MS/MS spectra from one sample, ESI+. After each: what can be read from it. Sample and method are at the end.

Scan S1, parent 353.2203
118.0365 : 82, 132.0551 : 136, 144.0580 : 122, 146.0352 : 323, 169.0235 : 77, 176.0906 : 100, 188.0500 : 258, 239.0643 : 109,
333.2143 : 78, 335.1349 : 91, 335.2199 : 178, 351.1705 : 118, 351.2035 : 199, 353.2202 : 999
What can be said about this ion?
Tentative composition C20H30N2NaO2+. This scan alone may not settle the call. Retention time: 4.0 min.

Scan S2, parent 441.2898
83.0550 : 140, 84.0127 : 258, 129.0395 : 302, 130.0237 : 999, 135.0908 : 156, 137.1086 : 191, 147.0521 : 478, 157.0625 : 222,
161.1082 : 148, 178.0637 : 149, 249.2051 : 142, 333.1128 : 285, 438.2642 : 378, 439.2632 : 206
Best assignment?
No formula scored well. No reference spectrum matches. Retention time: 4.0 min.

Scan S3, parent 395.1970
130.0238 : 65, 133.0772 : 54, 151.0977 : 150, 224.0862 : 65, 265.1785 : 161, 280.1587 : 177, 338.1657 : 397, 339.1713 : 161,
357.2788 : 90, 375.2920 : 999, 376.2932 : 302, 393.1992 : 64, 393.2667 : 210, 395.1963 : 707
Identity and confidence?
Tentative composition C23H27N2O4+. Retention time: 4.1 min.

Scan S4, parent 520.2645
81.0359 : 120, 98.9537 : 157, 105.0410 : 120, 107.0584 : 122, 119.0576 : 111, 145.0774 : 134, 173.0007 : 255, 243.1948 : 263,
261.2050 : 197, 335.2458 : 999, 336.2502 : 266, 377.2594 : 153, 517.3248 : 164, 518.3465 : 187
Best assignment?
No formula scored well. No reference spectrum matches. Retention time: 4.1 min.

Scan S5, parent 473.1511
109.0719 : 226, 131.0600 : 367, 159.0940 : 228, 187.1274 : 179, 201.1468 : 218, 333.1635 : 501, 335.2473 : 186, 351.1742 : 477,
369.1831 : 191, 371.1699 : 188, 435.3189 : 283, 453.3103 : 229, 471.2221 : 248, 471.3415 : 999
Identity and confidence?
By mass alone: 131.0600 C8H7N2+. No formula scored well. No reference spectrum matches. Retention time: 4.1 min.

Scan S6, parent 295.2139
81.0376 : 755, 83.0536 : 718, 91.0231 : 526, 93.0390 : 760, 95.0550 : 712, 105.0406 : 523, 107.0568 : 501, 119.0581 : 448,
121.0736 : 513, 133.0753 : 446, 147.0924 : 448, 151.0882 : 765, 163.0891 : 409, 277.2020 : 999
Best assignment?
Neutral losses: H2O to 277.2020. By mass alone: 133.0753 C8H9N2+. No formula scored well. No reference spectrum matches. Retention time: 4.2 min.

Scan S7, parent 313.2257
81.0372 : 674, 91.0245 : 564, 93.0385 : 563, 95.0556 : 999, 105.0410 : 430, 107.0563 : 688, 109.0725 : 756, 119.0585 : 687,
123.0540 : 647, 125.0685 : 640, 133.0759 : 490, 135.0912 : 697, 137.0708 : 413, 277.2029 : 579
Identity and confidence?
Neutral losses: 2 H2O to 277.2029. By mass alone: 135.0912 C8H11N2+, 133.0759 C8H9N2+. No formula scored well. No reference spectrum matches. Retention time: 4.2 min.

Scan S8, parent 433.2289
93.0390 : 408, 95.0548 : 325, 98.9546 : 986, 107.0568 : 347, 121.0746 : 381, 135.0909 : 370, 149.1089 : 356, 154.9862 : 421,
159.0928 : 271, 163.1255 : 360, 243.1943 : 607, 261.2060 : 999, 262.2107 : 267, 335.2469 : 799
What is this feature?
By mass alone: 135.0909 C8H11N2+. No formula scored well. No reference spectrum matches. Retention time: 4.2 min.

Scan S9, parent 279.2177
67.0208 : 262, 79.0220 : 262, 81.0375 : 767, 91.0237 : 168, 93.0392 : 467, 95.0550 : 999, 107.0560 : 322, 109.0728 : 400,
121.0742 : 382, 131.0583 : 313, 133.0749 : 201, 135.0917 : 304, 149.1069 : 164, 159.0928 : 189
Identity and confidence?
By mass alone: 149.1069 C9H13N2+, 135.0917 C8H11N2+. No formula scored well. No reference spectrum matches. Retention time: 4.2 min.

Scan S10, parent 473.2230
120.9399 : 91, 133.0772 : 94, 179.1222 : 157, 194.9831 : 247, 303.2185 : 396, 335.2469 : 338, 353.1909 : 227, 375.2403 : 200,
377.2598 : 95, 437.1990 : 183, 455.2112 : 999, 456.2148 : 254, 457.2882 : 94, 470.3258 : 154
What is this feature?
Neutral losses: H2O to 455.2112, 2 H2O to 437.1990. No formula scored well. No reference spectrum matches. Retention time: 4.3 min.

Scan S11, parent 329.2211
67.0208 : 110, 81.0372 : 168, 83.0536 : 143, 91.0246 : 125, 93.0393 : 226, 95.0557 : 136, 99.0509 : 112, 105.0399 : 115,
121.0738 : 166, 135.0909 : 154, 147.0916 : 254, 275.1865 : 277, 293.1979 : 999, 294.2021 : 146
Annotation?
By mass alone: 147.0916 C9H11N2+, 135.0909 C8H11N2+. No formula scored well. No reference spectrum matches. Retention time: 4.3 min.

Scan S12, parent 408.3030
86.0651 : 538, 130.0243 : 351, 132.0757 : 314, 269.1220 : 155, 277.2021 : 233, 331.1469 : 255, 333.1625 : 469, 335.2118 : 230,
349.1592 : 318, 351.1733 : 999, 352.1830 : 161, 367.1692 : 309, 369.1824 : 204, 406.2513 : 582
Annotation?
No formula scored well. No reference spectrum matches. Retention time: 4.4 min.

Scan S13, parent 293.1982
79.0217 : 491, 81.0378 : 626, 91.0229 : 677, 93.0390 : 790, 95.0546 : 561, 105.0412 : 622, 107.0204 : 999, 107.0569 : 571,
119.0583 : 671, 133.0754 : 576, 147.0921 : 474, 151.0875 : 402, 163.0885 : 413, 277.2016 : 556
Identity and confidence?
By mass alone: 147.0921 C9H11N2+, 133.0754 C8H9N2+. No formula scored well. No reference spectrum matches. Retention time: 4.4 min.

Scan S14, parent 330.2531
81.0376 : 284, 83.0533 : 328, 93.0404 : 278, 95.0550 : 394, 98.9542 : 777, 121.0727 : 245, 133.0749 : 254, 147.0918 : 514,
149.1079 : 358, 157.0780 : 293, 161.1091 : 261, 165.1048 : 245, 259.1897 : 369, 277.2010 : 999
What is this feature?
By mass alone: 147.0918 C9H11N2+. No formula scored well. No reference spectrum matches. Retention time: 4.4 min.

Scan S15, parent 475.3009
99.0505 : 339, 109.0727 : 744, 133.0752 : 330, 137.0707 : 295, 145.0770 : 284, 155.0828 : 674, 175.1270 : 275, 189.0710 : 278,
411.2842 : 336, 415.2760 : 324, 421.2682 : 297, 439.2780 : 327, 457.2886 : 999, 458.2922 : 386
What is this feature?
Neutral losses: H2O to 457.2886, 2 H2O to 439.2780, 3 H2O to 421.2682, CH2O2 + H2O to 411.2842. By mass alone: 133.0752 C8H9N2+. No formula scored well. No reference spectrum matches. Retention time: 4.4 min.

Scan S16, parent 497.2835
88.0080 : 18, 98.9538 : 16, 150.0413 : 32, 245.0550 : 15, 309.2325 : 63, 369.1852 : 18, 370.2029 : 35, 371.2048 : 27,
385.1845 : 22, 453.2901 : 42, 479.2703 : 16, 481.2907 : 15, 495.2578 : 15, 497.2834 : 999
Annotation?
Neutral losses: H2O to 479.2703. No formula scored well. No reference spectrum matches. Retention time: 4.4 min.

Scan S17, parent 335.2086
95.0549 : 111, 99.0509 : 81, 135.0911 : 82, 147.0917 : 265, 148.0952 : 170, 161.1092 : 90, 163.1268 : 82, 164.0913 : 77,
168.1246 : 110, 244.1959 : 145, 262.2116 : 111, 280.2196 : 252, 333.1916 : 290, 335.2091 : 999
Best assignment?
By mass alone: 147.0917 C9H11N2+, 135.0911 C8H11N2+. No formula scored well. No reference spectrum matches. Retention time: 4.5 min.

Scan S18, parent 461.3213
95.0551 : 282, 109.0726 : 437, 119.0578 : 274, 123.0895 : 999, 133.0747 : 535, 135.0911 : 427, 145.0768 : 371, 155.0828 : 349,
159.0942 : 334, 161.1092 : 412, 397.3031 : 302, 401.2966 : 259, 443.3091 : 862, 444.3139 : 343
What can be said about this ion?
Neutral losses: H2O to 443.3091, CH2O2 + H2O to 397.3031. By mass alone: 135.0911 C8H11N2+. No formula scored well. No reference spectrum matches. Retention time: 4.6 min.

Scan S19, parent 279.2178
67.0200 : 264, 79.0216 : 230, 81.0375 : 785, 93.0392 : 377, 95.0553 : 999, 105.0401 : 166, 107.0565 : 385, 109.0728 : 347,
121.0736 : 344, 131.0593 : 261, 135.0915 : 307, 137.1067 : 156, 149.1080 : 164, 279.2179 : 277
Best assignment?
By mass alone: 137.1067 C8H13N2+, 135.0915 C8H11N2+. No formula scored well. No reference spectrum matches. Retention time: 4.6 min.

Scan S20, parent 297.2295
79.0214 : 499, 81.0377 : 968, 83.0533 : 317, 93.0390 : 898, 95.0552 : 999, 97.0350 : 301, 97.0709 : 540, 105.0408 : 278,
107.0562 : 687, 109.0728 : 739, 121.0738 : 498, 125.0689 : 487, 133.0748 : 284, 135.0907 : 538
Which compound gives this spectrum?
No formula scored well. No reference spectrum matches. Retention time: 4.6 min.

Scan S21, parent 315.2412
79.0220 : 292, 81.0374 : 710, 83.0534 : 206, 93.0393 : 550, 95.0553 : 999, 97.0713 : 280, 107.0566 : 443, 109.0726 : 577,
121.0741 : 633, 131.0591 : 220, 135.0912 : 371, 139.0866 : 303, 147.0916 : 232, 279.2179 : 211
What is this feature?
By mass alone: 147.0916 C9H11N2+, 135.0912 C8H11N2+. No formula scored well. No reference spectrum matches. Retention time: 4.6 min.

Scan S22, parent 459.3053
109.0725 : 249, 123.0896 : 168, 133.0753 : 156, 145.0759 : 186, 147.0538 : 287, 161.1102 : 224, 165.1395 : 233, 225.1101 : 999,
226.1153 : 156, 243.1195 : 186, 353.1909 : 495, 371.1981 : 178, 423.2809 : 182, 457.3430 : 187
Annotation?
By mass alone: 165.1395 C10H17N2+, 145.0759 C9H9N2+, 133.0753 C8H9N2+. No formula scored well. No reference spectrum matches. Retention time: 4.6 min.

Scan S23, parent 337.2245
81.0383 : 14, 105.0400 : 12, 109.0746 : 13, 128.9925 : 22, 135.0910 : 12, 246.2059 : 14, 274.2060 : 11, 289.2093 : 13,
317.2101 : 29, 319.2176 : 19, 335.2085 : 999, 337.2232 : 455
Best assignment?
Formula candidates: C17H29N4O3+ 0.67. The first would be C17H28N4O3 as [M+H]+. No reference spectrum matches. Retention time: 4.6 min.

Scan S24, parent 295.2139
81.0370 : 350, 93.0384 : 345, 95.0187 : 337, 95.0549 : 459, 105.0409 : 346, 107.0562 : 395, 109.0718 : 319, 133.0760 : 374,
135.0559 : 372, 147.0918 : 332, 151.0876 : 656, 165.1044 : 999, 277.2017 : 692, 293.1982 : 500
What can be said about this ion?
Neutral losses: H2O to 277.2017. By mass alone: 147.0918 C9H11N2+, 133.0760 C8H9N2+. No formula scored well. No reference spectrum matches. Retention time: 4.7 min.

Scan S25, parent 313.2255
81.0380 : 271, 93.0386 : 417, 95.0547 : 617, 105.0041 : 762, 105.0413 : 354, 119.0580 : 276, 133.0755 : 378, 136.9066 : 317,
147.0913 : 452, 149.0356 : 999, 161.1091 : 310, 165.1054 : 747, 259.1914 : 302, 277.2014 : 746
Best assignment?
By mass alone: 147.0913 C9H11N2+, 133.0755 C8H9N2+. No formula scored well. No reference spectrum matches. Retention time: 4.7 min.

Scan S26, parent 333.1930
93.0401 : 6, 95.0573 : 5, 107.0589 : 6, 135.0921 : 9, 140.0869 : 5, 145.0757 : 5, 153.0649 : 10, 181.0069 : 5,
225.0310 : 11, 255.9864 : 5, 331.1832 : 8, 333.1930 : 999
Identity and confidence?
Tentative composition C17H25N4O3+. This scan alone may not settle the call. Retention time: 4.8 min.

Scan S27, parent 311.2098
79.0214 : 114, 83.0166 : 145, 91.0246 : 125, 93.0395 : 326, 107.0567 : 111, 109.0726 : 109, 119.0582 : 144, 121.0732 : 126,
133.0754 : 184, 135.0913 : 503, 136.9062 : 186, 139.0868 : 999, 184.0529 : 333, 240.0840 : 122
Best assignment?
By mass alone: 139.0868 C7H11N2O+, 135.0913 C8H11N2+, 133.0754 C8H9N2+. No formula scored well. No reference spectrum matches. Retention time: 4.8 min.

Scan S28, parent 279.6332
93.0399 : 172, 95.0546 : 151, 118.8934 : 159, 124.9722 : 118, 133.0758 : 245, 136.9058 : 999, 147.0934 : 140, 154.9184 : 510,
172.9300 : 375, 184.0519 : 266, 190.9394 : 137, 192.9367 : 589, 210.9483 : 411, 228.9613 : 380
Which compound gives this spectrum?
No formula scored well. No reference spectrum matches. Retention time: 4.8 min.

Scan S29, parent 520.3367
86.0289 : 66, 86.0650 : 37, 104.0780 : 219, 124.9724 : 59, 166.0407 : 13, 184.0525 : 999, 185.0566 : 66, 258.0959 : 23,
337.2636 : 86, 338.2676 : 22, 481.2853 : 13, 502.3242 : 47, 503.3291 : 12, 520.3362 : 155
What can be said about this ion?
Formula candidates: C24H52NNaO7P+ 0.21. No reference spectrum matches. Retention time: 4.9 min.

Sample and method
Organism or sample type: Chlorophyllum olivieri
Mass spectrometer: impact HD
Material: mushroom fruiting body tissue
Extract: methanol
Setting: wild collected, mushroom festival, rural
Data set: Mount Pisgah Mushrooms 2019 Samples
